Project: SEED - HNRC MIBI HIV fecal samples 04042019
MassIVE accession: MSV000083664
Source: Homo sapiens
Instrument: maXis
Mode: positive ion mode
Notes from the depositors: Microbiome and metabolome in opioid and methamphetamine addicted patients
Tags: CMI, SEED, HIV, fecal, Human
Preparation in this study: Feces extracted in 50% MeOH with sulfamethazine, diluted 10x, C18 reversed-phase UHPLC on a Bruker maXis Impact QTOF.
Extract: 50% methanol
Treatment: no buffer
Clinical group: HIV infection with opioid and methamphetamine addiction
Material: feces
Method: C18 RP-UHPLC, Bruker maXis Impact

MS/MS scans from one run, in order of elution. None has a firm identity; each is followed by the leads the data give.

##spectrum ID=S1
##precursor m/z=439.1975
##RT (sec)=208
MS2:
    98.0598	0.303 "C5H8NO+"
    115.0856	0.106 "C5H11N2O+"
    157.1069	0.337 "C6H13N4O+"
    219.0788	0.109 "C16H11O+"
    237.0908	0.112 "C16H13O2+"
    239.1052	0.099 "C16H15O2+"
    247.0757	0.175
    263.0692	0.113 "C17H11O3+"
    265.0851	1.000 "C17H13O3+"
    266.0892	0.260
    281.0829	0.097
    283.0953	0.116 "C17H15O4+"
    291.0647	0.355 "C18H11O4+"
    439.1976	0.718 "C23H27N4O5+ (precursor)"
Call: [M+H]+ of C23H26N4O5; a weak lead is NC(N)=NCCCCNC(=O)C1c2cc(C=CC(=O)O)ccc2OC1c1ccc(O)cc1 or something close to it. Confidence 0.51.
Possible structures for C23H26N4O5 [M+H]+ (probability): NC(N)=NCCCCNC(=O)C1c2cc(C=CC(=O)O)ccc2OC1c1ccc(O)cc1, p=0.38; NC(N)=NCCCCNC(=O)C=Cc1ccc2c(c1)C(C(=O)O)C(c1ccc(O)cc1)O2, p=0.07; N=C(N)NCCCCNC(=O)C1C(=Cc2ccc(O)cc2)C(=O)OC1c1ccc(O)cc1 (in silico), p=0.03; other, p=0.52

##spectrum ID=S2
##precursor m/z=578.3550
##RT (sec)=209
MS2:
    86.0954	0.312 "C5H12N+"
    110.0691	0.053
    136.0746	0.301 "C8H10NO+"
    173.1276	0.056 "C8H17N2O2+"
    199.1797	0.735 "C11H23N2O+"
    200.1839	0.108
    227.1747	1.000 "C12H23N2O2+"
    228.1772	0.154
    239.1026	0.303
    249.1593	0.217 "C14H21N2O2+"
    250.1634	0.053
    277.1551	0.108 "C18H19N3+•"
    340.2585	0.119 "C18H34N3O3+"
    352.1869	0.081
Call: Ion formula probably C29H48N5O7+. Confidence 0.79.
Possible structures for C29H47N5O7 [M+H]+ (probability): CCC(C)C(N)C(=O)NC(CC(C)C)C(=O)NC(CC(C)C)C(=O)NC(Cc1ccc(O)cc1)C(=O)NCC(=O)O (in silico), p=0.06; CCC(C)C(N)C(=O)NC(C(=O)NC(C(=O)NCC(=O)NC(Cc1ccc(O)cc1)C(=O)O)C(C)CC)C(C)CC (in silico), p=0.05; other, p=0.89

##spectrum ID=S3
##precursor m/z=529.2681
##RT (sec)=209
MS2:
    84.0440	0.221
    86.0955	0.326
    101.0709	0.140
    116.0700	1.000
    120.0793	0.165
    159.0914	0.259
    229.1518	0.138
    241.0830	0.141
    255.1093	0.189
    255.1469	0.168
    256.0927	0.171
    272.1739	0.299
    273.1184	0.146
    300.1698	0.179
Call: Low-mass fragments fit 120.0793 C8H10N+, 116.0700 C5H10NO2+, 101.0709 C4H9N2O+, 86.0955 C5H12N+, 84.0440 C4H6NO+.

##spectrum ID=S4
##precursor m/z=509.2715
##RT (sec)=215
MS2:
    120.0806	0.024
    313.1750	0.031 "C18H26NaO3+"
    331.1873	0.021 "C18H28NaO4+"
    357.1670	0.066
    358.1710	0.023
    375.1769	0.360 "C19H28NaO6+"
    376.1792	0.088
    393.1869	0.504 "C19H30NaO7+"
    394.1912	0.105
    491.2593	0.047 "C25H40NaO8+"
    509.2709	1.000 "C25H42NaO9+ (precursor)"
Call: Ion formula probably C25H42NaO9+. Confidence 0.60.
Possible structures for C25H42O9 [M+Na]+ (probability): CCC(C)(C)C(=O)OC1CC(C)(O)C(O)C2=CC(O)C(C)C(CCC(O)CC(O)CC(=O)O)C21, p=0.22; other, p=0.78

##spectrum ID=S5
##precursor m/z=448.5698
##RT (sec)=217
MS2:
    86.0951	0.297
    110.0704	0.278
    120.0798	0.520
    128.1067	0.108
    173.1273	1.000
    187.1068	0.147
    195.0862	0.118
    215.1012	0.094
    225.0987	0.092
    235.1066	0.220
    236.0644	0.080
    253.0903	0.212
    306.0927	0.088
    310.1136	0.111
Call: Low-mass fragments fit 128.1067 C7H14NO+, 120.0798 C8H10N+, 110.0704 C5H8N3+.

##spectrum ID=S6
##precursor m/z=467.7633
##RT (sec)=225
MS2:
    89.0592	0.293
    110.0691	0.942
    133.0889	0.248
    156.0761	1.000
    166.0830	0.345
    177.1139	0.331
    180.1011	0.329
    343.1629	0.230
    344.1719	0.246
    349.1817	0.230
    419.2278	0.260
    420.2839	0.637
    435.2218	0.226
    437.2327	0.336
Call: Low-mass fragments fit 89.0592 C4H9O2+.

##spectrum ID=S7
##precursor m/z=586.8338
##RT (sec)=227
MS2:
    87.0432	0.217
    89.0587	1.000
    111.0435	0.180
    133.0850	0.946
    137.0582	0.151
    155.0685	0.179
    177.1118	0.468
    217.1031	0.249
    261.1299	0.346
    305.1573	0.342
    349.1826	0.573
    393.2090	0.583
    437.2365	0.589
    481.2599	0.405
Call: Low-mass fragments fit 133.0850 C6H13O3+, 111.0435 C6H7O2+, 89.0587 C4H9O2+, 87.0432 C4H7O2+.

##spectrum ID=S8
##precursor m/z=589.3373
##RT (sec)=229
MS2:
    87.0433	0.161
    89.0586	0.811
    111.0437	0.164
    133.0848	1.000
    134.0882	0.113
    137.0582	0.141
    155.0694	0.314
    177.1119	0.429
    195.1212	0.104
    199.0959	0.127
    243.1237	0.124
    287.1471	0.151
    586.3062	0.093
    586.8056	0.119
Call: Low-mass fragments fit 155.0694 C8H11O3+, 111.0437 C6H7O2+, 89.0586 C4H9O2+, 87.0433 C4H7O2+.

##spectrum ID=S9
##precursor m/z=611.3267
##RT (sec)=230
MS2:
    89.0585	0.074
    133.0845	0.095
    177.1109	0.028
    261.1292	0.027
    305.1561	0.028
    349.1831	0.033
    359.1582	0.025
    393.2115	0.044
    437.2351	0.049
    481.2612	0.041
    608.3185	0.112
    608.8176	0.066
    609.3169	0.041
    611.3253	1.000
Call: Low-mass fragments fit 89.0585 C4H9O2+.

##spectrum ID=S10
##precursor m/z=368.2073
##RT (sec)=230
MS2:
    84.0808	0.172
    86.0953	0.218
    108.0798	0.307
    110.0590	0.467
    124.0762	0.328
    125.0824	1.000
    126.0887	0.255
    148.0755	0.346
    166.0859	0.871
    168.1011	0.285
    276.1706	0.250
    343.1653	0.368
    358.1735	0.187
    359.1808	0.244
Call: Low-mass fragments fit 166.0859 C9H12NO2+, 108.0798 C7H10N+, 86.0953 C5H12N+, 84.0808 C5H10N+. Tentative formulas, best first: C19H30NO6+ 0.32.

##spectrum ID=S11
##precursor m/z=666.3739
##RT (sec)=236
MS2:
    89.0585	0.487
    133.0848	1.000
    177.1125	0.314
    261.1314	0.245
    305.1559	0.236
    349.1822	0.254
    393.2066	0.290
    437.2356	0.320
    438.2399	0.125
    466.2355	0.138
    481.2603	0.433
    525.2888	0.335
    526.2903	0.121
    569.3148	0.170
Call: Low-mass fragments fit 89.0585 C4H9O2+.

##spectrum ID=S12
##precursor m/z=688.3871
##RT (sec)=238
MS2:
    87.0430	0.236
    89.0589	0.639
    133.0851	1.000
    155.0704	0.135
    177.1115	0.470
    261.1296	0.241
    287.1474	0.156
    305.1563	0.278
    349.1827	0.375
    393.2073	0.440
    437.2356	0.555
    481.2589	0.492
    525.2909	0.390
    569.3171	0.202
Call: Low-mass fragments fit 133.0851 C6H13O3+, 89.0589 C4H9O2+, 87.0430 C4H7O2+.

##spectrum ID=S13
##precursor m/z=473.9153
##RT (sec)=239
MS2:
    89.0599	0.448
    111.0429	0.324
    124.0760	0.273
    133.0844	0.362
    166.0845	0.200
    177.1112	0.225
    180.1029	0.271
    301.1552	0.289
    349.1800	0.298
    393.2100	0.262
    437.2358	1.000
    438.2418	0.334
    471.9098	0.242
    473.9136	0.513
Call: Low-mass fragments fit 89.0599 C4H9O2+.

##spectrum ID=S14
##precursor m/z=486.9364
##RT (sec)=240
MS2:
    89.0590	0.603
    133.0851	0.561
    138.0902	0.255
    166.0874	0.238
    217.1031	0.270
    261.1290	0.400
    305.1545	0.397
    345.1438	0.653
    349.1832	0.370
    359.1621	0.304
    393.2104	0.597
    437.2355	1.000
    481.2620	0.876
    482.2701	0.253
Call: Low-mass fragments fit 133.0851 C6H13O3+, 89.0590 C4H9O2+.

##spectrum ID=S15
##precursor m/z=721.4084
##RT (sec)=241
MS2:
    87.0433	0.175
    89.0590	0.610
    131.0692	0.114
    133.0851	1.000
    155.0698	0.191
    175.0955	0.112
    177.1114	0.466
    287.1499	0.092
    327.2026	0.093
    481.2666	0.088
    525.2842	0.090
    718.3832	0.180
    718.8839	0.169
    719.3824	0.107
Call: Low-mass fragments fit 155.0698 C8H11O3+, 133.0851 C6H13O3+, 89.0590 C4H9O2+, 87.0433 C4H7O2+.

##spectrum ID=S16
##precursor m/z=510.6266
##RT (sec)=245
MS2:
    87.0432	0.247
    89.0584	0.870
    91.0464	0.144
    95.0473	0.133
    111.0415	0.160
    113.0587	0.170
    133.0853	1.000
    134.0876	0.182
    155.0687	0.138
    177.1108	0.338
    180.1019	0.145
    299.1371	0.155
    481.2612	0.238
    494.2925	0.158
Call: Low-mass fragments fit 133.0853 C6H13O3+, 89.0584 C4H9O2+, 87.0432 C4H7O2+.

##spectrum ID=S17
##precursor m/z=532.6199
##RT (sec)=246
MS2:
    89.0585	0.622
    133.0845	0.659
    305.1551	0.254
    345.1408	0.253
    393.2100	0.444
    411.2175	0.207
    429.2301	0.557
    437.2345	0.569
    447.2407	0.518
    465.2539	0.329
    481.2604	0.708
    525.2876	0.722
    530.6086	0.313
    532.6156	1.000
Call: Low-mass fragments fit 89.0585 C4H9O2+.

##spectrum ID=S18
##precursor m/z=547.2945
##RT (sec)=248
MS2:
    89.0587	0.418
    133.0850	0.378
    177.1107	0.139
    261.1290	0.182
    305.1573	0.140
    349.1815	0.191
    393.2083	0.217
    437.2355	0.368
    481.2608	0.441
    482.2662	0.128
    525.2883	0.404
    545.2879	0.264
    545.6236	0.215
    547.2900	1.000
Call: Low-mass fragments fit 133.0850 C6H13O3+, 89.0587 C4H9O2+.

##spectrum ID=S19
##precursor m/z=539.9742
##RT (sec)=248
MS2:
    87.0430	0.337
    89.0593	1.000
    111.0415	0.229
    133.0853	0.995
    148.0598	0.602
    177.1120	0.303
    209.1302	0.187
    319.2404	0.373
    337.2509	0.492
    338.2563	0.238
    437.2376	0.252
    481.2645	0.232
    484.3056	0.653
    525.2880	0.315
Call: Ion formula probably C10H17N5O13P3S+.

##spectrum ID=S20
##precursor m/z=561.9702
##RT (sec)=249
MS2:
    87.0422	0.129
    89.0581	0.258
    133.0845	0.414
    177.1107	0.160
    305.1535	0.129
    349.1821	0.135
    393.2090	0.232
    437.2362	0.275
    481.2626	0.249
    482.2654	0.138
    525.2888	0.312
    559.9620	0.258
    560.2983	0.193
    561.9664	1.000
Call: No confident match or formula.

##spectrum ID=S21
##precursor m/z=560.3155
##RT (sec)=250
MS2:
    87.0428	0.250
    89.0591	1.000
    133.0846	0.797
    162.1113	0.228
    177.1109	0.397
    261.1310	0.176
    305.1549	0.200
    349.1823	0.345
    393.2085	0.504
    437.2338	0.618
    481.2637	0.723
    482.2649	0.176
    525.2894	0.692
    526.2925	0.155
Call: Low-mass fragments fit 89.0591 C4H9O2+, 87.0428 C4H7O2+.

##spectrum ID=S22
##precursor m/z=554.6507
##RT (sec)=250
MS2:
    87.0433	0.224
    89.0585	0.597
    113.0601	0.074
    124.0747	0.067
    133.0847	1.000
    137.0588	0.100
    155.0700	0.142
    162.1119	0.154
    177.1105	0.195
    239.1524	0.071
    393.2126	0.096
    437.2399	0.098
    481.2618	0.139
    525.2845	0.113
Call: Low-mass fragments fit 162.1119 C7H16NO3+, 155.0700 C8H11O3+, 89.0585 C4H9O2+, 87.0433 C4H7O2+.

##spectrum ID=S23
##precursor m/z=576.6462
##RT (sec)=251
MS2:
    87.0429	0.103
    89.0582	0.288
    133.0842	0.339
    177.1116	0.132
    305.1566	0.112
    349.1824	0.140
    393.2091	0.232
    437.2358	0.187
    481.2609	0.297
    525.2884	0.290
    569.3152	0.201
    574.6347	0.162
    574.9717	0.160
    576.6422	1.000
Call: Low-mass fragments fit 87.0429 C4H7O2+.

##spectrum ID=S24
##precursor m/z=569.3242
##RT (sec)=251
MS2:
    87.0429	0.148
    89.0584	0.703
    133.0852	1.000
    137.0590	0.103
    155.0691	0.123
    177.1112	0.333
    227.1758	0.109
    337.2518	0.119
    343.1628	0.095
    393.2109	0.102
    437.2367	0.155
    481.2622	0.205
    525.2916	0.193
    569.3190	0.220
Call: Low-mass fragments fit 133.0852 C6H13O3+, 87.0429 C4H7O2+.

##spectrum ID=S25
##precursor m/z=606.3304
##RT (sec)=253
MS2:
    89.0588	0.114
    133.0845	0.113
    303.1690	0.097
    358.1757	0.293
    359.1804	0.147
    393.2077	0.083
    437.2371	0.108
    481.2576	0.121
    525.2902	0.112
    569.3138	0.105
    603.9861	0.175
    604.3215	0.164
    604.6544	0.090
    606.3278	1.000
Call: Low-mass fragments fit 89.0588 C4H9O2+.

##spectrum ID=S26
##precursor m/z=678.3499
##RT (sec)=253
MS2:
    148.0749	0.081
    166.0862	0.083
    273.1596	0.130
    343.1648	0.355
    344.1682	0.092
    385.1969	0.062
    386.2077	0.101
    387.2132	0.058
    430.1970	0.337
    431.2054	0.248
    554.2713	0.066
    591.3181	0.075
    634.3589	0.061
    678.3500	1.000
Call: Mass differences fit CO2 to 634.3589.

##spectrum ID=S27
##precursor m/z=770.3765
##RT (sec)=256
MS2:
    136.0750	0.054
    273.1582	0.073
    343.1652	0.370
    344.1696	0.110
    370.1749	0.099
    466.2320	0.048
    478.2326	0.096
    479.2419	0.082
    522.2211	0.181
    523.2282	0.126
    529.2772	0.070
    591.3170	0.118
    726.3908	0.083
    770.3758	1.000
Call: Low-mass fragments fit 136.0750 C8H10NO+.

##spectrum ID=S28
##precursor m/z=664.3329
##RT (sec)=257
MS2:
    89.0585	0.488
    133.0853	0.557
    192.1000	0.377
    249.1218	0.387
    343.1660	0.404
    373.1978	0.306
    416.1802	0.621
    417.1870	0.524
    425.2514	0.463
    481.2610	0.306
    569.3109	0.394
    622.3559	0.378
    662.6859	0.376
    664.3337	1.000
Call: Low-mass fragments fit 133.0853 C6H13O3+, 89.0585 C4H9O2+.

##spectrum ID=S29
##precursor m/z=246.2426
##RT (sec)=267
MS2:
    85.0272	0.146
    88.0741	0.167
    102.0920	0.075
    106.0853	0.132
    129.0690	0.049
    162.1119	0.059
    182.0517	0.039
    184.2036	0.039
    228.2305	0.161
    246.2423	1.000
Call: Composition C14H32NO2+; not identified further.
